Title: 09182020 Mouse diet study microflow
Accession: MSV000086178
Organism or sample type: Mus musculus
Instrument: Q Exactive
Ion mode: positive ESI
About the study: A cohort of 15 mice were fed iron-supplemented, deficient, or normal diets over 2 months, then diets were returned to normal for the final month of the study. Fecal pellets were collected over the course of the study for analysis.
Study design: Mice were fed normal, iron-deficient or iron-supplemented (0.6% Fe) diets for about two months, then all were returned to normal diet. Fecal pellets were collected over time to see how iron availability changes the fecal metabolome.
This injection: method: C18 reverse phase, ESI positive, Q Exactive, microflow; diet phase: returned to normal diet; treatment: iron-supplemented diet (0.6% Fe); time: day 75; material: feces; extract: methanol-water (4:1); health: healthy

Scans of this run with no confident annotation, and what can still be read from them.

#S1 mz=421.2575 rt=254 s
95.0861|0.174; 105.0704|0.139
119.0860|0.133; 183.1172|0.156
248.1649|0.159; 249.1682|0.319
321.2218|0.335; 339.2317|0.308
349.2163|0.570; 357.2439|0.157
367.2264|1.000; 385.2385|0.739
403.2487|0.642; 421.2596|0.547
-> The ion is C24H37O6+. Class: Steroids and steroid derivatives.
Peak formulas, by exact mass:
95.0861 = C7H11+
105.0704 = C8H9+
119.0860 = C9H11+
183.1172 = C14H15+
321.2218 = C23H29O+ loss of CH8O5
339.2317 = C23H31O2+ loss of CH6O4
349.2163 = C24H29O2+ loss of H8O4
357.2439 = C23H33O3+ loss of CH2O2 + H2O
385.2385 = C24H33O4+ loss of 2 H2O
403.2487 = C24H35O5+ loss of H2O
421.2596 = C24H37O6+ (precursor)

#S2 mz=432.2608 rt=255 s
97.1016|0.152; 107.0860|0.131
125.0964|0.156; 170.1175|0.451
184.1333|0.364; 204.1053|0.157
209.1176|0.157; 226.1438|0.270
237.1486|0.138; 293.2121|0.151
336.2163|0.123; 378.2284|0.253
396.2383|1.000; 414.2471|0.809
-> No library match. No formula scored well. By mass alone: 125.0964 C8H13O+, 107.0860 C8H11+, 97.1016 C7H13+.

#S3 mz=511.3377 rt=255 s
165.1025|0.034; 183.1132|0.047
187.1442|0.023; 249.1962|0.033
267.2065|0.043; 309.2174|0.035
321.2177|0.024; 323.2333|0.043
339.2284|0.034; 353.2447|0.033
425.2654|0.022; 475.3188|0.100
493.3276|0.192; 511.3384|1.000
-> Ion formula probably C27H47N2O7+. A better scan would help confirm this.
Peak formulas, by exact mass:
165.1025 = C9H13N2O+
183.1132 = C9H15N2O2+
187.1442 = C9H19N2O2+
249.1962 = C15H25N2O+
309.2174 = C17H29N2O3+
321.2177 = C18H29N2O3+ loss of C9H18O4
323.2333 = C18H31N2O3+ loss of C9H16O4
339.2284 = C18H31N2O4+ loss of C9H16O3
353.2447 = C19H33N2O4+ loss of C8H14O3
425.2654 = C22H37N2O6+ loss of C5H10O
475.3188 = C27H43N2O5+ loss of 2 H2O
493.3276 = C27H45N2O6+ loss of H2O
511.3384 = C27H47N2O7+ (precursor)

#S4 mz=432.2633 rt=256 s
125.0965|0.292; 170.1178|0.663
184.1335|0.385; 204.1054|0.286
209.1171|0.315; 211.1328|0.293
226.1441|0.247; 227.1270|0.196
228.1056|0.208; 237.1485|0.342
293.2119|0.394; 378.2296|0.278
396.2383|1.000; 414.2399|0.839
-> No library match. No formula scored well. By mass alone: 170.1178 C9H16NO2+, 125.0965 C8H13O+.

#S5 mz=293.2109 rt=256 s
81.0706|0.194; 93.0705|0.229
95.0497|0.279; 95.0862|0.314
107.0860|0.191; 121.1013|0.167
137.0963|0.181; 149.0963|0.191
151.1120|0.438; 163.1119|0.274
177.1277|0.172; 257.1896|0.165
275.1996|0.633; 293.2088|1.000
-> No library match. No formula scored well. Losses from the precursor: 2 H2O to 257.1896. By mass alone: 163.1119 C11H15O+, 151.1120 C10H15O+, 149.0963 C10H13O+, 137.0963 C9H13O+, 107.0860 C8H11+, 95.0862 C7H11+, 95.0497 C6H7O+, 93.0705 C7H9+, 81.0706 C6H9+.

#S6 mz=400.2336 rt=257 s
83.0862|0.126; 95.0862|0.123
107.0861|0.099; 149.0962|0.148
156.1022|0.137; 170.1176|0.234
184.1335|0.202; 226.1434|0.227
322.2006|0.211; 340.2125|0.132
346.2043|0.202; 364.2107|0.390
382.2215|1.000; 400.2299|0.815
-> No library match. No formula scored well. Losses from the precursor: 3 H2O to 346.2043, C2H4O2 to 340.2125. By mass alone: 170.1176 C9H16NO2+, 156.1022 C8H14NO2+, 149.0962 C10H13O+, 107.0861 C8H11+, 95.0862 C7H11+, 83.0862 C6H11+.

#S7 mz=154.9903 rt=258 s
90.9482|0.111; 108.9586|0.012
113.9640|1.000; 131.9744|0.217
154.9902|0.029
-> Likely inorganic or metal-containing ion.

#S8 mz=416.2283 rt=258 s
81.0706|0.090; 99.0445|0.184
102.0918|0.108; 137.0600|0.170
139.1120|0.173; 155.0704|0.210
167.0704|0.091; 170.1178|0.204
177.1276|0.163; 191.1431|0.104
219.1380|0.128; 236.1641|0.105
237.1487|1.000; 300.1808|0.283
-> Ion formula probably C20H34NO8+.
Peak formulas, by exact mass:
81.0706 = C6H9+
99.0445 = C5H7O2+
102.0918 = C5H12NO+
137.0600 = C8H9O2+
139.1120 = C9H15O+
155.0704 = C8H11O3+
167.0704 = C9H11O3+
170.1178 = C9H16NO2+
177.1276 = C12H17O+
191.1431 = C13H19O+
219.1380 = C14H19O2+ loss of C6H15NO6
237.1487 = C14H21O3+ loss of C6H13NO5
300.1808 = C15H26NO5+ loss of C5H8O3

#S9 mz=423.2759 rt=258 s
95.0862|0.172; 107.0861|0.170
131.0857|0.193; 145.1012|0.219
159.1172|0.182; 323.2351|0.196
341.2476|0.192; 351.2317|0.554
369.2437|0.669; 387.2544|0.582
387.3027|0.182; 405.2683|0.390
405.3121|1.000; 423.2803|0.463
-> C24H39O6+; most likely C24H38O6 as [M+H]+. No structure assigned. Class: Steroids and steroid derivatives.
Peak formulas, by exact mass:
95.0862 = C7H11+
107.0861 = C8H11+
131.0857 = C10H11+
145.1012 = C11H13+
159.1172 = C12H15+
341.2476 = C23H33O2+ loss of CH6O4
351.2317 = C24H31O2+ loss of H8O4
369.2437 = C24H33O3+ loss of 3 H2O
387.2544 = C24H35O4+ loss of 2 H2O
423.2803 = C24H39O6+ (precursor)
Possible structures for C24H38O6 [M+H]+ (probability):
CC(CCC(=O)O)C1CCC2C3C(O)CC4CC(O)CCC4(C)C3C(=O)C(O)C12C (0.23)
CC(CCC(=O)O)C1CCC2C3C(=O)C(O)C4CC(O)CCC4(C)C3CC(O)C12C (0.10)
CC(CCC(=O)O)C1CCC2C3C(O)CC4CC(O)CCC4(C)C3CC(=O)OC12C (0.05)
other (0.62)

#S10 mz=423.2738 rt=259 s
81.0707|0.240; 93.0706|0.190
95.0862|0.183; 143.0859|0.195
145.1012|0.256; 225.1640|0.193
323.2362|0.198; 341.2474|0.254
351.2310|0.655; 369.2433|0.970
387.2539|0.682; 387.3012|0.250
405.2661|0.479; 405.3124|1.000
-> C24H39O6+; most likely C24H38O6 as [M+H]+. No structure assigned. Class: Steroids and steroid derivatives.
Peak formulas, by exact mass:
81.0707 = C6H9+
93.0706 = C7H9+
95.0862 = C7H11+
143.0859 = C11H11+
145.1012 = C11H13+
225.1640 = C17H21+ loss of C7H18O6
341.2474 = C23H33O2+ loss of CH6O4
369.2433 = C24H33O3+ loss of 3 H2O
387.2539 = C24H35O4+ loss of 2 H2O
405.2661 = C24H37O5+ loss of H2O
Possible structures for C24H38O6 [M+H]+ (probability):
CC(CCC(=O)O)C1CCC2C3C(O)CC4CC(O)CCC4(C)C3C(=O)C(O)C12C (0.16)
CC(CCC(=O)O)C1CCC2C3C(=O)C(O)C4CC(O)CCC4(C)C3CC(O)C12C (0.13)
other (0.71)

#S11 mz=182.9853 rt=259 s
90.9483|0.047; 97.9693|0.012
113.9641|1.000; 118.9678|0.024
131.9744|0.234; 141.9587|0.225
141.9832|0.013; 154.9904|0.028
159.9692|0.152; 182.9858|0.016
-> Likely inorganic or metal-containing ion.

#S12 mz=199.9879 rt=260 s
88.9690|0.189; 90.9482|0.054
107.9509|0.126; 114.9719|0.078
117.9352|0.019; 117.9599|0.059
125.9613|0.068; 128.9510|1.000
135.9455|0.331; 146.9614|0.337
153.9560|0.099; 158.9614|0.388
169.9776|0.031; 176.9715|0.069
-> Likely inorganic or metal-containing ion.

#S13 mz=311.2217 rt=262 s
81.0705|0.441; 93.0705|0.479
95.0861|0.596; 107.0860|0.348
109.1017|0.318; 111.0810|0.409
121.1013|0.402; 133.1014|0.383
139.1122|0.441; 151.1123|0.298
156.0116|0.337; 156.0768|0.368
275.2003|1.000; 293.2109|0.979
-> The ion is C18H31O4+.
Peak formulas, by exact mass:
81.0705 = C6H9+
93.0705 = C7H9+
95.0861 = C7H11+
107.0860 = C8H11+
109.1017 = C8H13+
111.0810 = C7H11O+
139.1122 = C9H15O+ loss of C9H16O3
151.1123 = C10H15O+ loss of C8H16O3

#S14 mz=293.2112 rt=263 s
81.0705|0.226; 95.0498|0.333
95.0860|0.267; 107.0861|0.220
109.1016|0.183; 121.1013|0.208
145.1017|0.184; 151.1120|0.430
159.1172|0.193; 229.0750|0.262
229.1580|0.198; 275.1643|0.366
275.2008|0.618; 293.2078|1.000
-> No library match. No formula scored well. Losses from the precursor: H2O to 275.2008. By mass alone: 159.1172 C12H15+, 151.1120 C10H15O+, 145.1017 C11H13+, 109.1016 C8H13+, 107.0861 C8H11+, 95.0860 C7H11+, 95.0498 C6H7O+, 81.0705 C6H9+.

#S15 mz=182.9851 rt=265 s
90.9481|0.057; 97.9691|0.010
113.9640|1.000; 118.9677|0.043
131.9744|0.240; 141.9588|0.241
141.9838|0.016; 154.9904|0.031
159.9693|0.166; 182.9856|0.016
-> Likely inorganic or metal-containing ion.

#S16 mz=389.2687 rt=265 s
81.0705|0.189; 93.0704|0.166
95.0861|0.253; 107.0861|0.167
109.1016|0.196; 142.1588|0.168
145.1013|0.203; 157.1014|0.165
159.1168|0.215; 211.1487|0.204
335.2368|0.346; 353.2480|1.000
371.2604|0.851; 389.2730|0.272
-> [M+H-2H2O]+ of C24H40O6; probably 2b-Hydroxycholate, CC(CCC(=O)O)C1CCC2C3C(O)CC4CC(O)C(O)CC4(C)C3CC(O)C12C or a near isomer. Class: Steroids and steroid derivatives.
Peak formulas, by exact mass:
81.0705 = C6H9+
93.0704 = C7H9+
95.0861 = C7H11+
107.0861 = C8H11+
109.1016 = C8H13+
145.1013 = C11H13+
157.1014 = C12H13+
159.1168 = C12H15+
211.1487 = C16H19+ loss of C8H18O4
335.2368 = C24H31O+ loss of 3 H2O
353.2480 = C24H33O2+ loss of 2 H2O
371.2604 = C24H35O3+ loss of H2O
389.2730 = C24H37O4+ (precursor)
Possible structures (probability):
3-Dehydrocholic acid, CC(CCC(=O)O)C1CCC2C3C(O)CC4CC(=O)CCC4(C)C3CC(O)C12C as [M+H-H2O]+ (0.14)
CC(CCC(=O)O)C1CCC2C3C(O)C(O)C4CC(O)CCC4(C)C3CC(O)C12C as [M+H-2H2O]+ (0.08)
2b-Hydroxycholate, CC(CCC(=O)O)C1CCC2C3C(O)CC4CC(O)C(O)CC4(C)C3CC(O)C12C as [M+H-2H2O]+ (0.06)
CC(CCC(=O)O)C1CCC2C3C(O)CC4(O)CC(O)CCC4(C)C3CC(O)C12C as [M+H-2H2O]+ (0.04)
other (0.68)

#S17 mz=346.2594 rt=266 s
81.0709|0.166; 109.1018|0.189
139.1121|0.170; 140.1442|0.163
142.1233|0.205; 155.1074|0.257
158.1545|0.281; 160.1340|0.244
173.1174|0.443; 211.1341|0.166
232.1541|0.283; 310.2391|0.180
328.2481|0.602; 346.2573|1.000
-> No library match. No formula scored well. Losses from the precursor: 2 H2O to 310.2391. By mass alone: 173.1174 C9H17O3+, 160.1340 C8H18NO2+, 158.1545 C9H20NO+, 155.1074 C9H15O2+, 142.1233 C8H16NO+, 140.1442 C9H18N+, 139.1121 C9H15O+, 109.1018 C8H13+.

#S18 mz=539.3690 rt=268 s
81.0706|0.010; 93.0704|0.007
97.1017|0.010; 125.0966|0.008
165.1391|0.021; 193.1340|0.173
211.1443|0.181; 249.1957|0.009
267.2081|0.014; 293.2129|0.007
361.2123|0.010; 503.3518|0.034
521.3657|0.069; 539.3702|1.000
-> Ion formula probably C29H51N2O7+. A better scan would help confirm this.
Peak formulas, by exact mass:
81.0706 = C6H9+
93.0704 = C7H9+
97.1017 = C7H13+
125.0966 = C8H13O+
165.1391 = C10H17N2+
193.1340 = C11H17N2O+
211.1443 = C11H19N2O2+
267.2081 = C15H27N2O2+
293.2129 = C18H29O3+
539.3702 = C29H51N2O7+ (precursor)

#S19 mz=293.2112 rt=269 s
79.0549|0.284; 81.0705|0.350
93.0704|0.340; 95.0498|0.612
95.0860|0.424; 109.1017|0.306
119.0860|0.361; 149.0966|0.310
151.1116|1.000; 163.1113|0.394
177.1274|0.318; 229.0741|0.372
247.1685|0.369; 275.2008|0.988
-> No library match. No formula scored well. Losses from the precursor: H2O to 275.2008. By mass alone: 149.0966 C10H13O+, 119.0860 C9H11+, 109.1017 C8H13+, 95.0860 C7H11+, 95.0498 C6H7O+, 93.0704 C7H9+, 81.0705 C6H9+, 79.0549 C6H7+.

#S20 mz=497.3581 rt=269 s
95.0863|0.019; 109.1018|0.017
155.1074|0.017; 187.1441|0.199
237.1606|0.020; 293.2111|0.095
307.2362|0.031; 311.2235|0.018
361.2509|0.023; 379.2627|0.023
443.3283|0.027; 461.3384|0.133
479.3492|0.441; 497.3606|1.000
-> Ion formula probably C27H49N2O6+. A better scan would help confirm this.
Peak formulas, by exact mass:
95.0863 = C7H11+
187.1441 = C9H19N2O2+
237.1606 = C13H21N2O2+
293.2111 = C18H29O3+
311.2235 = C18H31O4+ loss of C9H18N2O2
443.3283 = C27H43N2O3+ loss of 3 H2O
461.3384 = C27H45N2O4+ loss of 2 H2O
479.3492 = C27H47N2O5+ loss of H2O
497.3606 = C27H49N2O6+ (precursor)

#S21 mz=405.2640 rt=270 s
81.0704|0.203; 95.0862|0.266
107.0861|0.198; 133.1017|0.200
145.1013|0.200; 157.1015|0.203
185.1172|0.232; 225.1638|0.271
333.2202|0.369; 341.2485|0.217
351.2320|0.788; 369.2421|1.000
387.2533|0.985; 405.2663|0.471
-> The ion is C24H37O5+. Class: Steroids and steroid derivatives.
Peak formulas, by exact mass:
81.0704 = C6H9+
95.0862 = C7H11+
107.0861 = C8H11+
145.1013 = C11H13+
157.1015 = C12H13+
185.1172 = C10H17O3+
225.1638 = C17H21+ loss of C7H16O5
341.2485 = C23H33O2+ loss of CH2O2 + H2O
351.2320 = C24H31O2+ loss of 3 H2O
387.2533 = C24H35O4+ loss of H2O
405.2663 = C24H37O5+ (precursor)

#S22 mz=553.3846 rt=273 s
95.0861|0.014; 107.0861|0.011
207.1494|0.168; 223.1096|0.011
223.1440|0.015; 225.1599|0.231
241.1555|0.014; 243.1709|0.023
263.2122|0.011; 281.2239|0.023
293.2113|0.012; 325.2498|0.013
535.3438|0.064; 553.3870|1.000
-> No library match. Candidate ion formulas, none certain: C30H53N2O7+ 0.68. Under C30H53N2O7+: fragment formulas: 325.2498 C18H33N2O3+, 293.2113 C18H29O3+, 281.2239 C16H29N2O2+, 263.2122 C16H27N2O+, 243.1709 C12H23N2O3+, 241.1555 C12H21N2O3+, 225.1599 C12H21N2O2+, 223.1440 C12H19N2O2+, 207.1494 C12H19N2O+, 107.0861 C8H11+, 95.0861 C7H11+.

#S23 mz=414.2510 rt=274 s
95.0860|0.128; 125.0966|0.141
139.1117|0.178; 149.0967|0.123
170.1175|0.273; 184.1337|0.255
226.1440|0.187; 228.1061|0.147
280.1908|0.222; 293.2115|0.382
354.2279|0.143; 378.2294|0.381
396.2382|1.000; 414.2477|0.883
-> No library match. No formula scored well. By mass alone: 149.0967 C10H13O+, 139.1117 C9H15O+, 125.0966 C8H13O+, 95.0860 C7H11+.

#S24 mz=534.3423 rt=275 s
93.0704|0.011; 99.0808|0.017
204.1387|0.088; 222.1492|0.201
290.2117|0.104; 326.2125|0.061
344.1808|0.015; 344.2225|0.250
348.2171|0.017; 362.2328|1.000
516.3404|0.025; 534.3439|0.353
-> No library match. Candidate ion formulas, none certain: C30H48NO7+ 0.90. Under C30H48NO7+: fragments: 362.2328 C21H32NO4+, 344.2225 C21H30NO3+, 326.2125 C21H28NO2+, 290.2117 C18H28NO2+, 222.1492 C13H20NO2+, 204.1387 C13H18NO+.

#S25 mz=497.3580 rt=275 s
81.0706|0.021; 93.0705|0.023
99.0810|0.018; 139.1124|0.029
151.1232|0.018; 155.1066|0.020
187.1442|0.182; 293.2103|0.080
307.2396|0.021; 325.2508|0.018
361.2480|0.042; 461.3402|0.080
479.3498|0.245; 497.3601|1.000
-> Ion formula probably C27H49N2O6+. A better scan would help confirm this.
Peak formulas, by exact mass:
81.0706 = C6H9+
93.0705 = C7H9+
99.0810 = C6H11O+
139.1124 = C9H15O+
151.1232 = C9H15N2+
155.1066 = C9H15O2+
187.1442 = C9H19N2O2+
307.2396 = C18H31N2O2+ loss of C9H18O4
461.3402 = C27H45N2O4+ loss of 2 H2O
479.3498 = C27H47N2O5+ loss of H2O
497.3601 = C27H49N2O6+ (precursor)

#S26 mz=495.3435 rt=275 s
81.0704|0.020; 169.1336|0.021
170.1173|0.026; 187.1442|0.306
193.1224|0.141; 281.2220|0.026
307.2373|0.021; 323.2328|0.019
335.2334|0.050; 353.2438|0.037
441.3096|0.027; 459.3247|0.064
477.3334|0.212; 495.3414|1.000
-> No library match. Candidate ion formulas, none certain: C27H47N2O6+ 0.39. Losses from the precursor: H2O to 477.3334, 2 H2O to 459.3247. By mass alone: 169.1336 C9H17N2O+, 81.0704 C6H9+.

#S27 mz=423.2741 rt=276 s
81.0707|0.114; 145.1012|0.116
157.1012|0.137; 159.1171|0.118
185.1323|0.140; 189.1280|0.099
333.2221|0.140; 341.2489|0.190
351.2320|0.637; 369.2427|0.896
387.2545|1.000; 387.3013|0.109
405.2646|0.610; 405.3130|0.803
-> C24H39O6+; most likely C24H38O6 as [M+H]+. No structure assigned. Class: Steroids and steroid derivatives.
Peak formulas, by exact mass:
81.0707 = C6H9+
145.1012 = C11H13+
157.1012 = C12H13+
159.1171 = C12H15+
185.1323 = C14H17+
189.1280 = C13H17O+
333.2221 = C24H29O+ loss of H10O5
341.2489 = C23H33O2+ loss of CH6O4
351.2320 = C24H31O2+ loss of H8O4
369.2427 = C24H33O3+ loss of 3 H2O
387.2545 = C24H35O4+ loss of 2 H2O
405.2646 = C24H37O5+ loss of H2O
Possible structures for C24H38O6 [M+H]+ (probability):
CC(CCC(=O)O)C1CCC2C3C(O)CC4CC(O)CCC4(C)C3C(=O)C(O)C12C (0.17)
CC(CCC(=O)O)C1CCC2C3C(=O)C(O)C4CC(O)CCC4(C)C3CC(O)C12C (0.13)
other (0.70)

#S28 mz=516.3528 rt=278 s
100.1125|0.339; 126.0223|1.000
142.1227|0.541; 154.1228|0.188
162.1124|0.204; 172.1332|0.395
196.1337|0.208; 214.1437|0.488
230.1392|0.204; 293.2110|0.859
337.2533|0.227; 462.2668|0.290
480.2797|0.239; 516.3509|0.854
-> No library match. No formula scored well. By mass alone: 154.1228 C9H16NO+, 142.1227 C8H16NO+, 100.1125 C6H14N+.

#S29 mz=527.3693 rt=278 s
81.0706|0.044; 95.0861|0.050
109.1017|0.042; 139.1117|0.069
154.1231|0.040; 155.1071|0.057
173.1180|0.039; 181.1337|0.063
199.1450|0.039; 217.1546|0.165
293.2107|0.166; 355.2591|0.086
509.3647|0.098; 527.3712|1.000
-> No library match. No formula scored well. By mass alone: 173.1180 C9H17O3+, 155.1071 C9H15O2+, 154.1231 C9H16NO+, 139.1117 C9H15O+, 109.1017 C8H13+, 95.0861 C7H11+, 81.0706 C6H9+.
